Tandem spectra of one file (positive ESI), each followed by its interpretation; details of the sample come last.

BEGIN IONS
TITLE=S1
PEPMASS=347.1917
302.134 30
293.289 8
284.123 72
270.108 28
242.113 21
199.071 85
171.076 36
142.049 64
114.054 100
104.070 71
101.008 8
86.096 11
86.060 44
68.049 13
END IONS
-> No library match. No formula scored well. Precursor loses C2H7N to 302.134. RT 189 s. Energy setting: 35.

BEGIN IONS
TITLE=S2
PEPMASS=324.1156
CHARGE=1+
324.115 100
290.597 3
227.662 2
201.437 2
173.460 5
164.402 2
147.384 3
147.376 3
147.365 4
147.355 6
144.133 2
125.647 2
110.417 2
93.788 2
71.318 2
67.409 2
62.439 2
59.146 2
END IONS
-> Ion formula C12H19N3NaO6+; adduct and structure open. Another ion of the same compound would help confirm this. RT 189 s. Energy setting: 35.

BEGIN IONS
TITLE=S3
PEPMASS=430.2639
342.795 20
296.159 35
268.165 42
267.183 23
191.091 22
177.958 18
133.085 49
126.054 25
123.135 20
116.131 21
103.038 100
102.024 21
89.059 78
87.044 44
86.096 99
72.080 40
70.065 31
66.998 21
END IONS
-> Ion formula C18H40NO10+; adduct and structure open. This scan alone may not settle the call. RT 190 s. Energy setting: 35.
Peak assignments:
  87.044 C4H7O2+
  89.059 C4H9O2+
  103.038 C4H7O3+
  133.085 C6H13O3+
  191.091 C8H15O5+
  268.165 C15H24O4+•

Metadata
Source: Homo sapiens
MS platform: Obitrap ID-X Tribrid
Clinical group: deceased body donor
Decomposition stage: Fresh
Time: 2-10 days (fresh, pre-placement)
Material: tibial bone
Method: HILIC, positive ESI, metabolomics
Dataset: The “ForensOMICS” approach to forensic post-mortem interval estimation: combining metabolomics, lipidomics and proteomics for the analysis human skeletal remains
